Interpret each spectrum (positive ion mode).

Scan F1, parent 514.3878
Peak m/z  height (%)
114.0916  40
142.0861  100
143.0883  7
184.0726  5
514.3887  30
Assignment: Best ion formula, uncertain: C32H52NO4+. Observed at 11.8 min.
Annotated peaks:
- 514.3887 precursor
- 142.0861 C7H12NO2+
- 114.0916 C6H12NO+

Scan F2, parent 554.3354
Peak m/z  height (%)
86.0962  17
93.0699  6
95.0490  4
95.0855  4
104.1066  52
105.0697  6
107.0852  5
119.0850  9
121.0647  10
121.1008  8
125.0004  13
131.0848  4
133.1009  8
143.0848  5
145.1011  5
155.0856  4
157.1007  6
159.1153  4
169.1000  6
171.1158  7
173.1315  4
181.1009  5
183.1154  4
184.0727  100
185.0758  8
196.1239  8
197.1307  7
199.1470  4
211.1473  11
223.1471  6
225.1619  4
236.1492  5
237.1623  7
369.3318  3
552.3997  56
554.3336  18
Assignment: Low-mass fragments fit 171.1158 C13H15+, 169.1000 C13H13+, 157.1007 C12H13+, 145.1011 C11H13+, 133.1009 C10H13+, 121.1008 C9H13+, 121.0647 C8H9O+, 119.0850 C9H11+, 107.0852 C8H11+, 105.0697 C8H9+, 104.1066 C5H14NO+, 93.0699 C7H9+, 86.0962 C5H12N+. Often a marker: 104.1066 (choline); isomers are possible. No formula scored well. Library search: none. Observed at 15.9 min.

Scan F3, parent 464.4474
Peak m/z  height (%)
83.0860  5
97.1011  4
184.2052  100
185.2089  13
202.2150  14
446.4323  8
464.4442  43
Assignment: Best ion formula, uncertain: C30H58NO2+. Observed at 19.4 min.
Ranked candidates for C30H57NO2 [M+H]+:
- CCCCCC=CCC=CCCCCCCCC(=O)OCCCCCCCCCCCCN (in silico), p=0.10
- other, p=0.90
Annotated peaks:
- 464.4442 precursor
- 184.2052 C12H26N+
- 97.1011 C7H13+
- 83.0860 C6H11+

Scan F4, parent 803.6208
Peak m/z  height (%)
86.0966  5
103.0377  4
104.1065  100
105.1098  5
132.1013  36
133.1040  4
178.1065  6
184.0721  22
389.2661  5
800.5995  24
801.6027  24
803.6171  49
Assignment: Best ion formula, uncertain: C48H84NO8+. Observed at 22.4 min.

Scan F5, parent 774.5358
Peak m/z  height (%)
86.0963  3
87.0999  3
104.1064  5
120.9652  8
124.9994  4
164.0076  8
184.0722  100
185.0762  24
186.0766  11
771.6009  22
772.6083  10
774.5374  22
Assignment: Best ion formula, uncertain: C43H78NNaO7P+. Another ion of the same compound would help confirm this. Observed at 22.9 min.
Annotated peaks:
- 774.5374 precursor
- 164.0076 C2H8NNaO4P+
- 104.1064 C5H14NO+

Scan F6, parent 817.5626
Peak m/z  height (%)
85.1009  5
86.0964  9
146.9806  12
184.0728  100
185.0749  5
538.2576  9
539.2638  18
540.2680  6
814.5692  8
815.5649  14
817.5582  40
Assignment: Low-mass fragments fit 86.0964 C5H12N+, 85.1009 C6H13+. No formula scored well. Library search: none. Observed at 23.2 min.

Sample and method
Organism: Orbicella faveolata
Mass spectrometer: impact II
Study design: Extracts of the stony coral Orbicella faveolata collected in the field at several reef sites and seasons, comparing corals healthy or affected by stony coral tissue loss disease (SCTLD). Some diseased corals were treated with amoxicillin, epoxy or both. The study explores metabolome differences linked to disease state and treatment.
Preparation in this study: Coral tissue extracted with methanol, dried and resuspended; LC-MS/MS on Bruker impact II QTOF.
Material: coral tissue extract
Treatment: epoxy
Time: Winter
Setting: ECA
Health: healthy (SCTLD absent)
Study: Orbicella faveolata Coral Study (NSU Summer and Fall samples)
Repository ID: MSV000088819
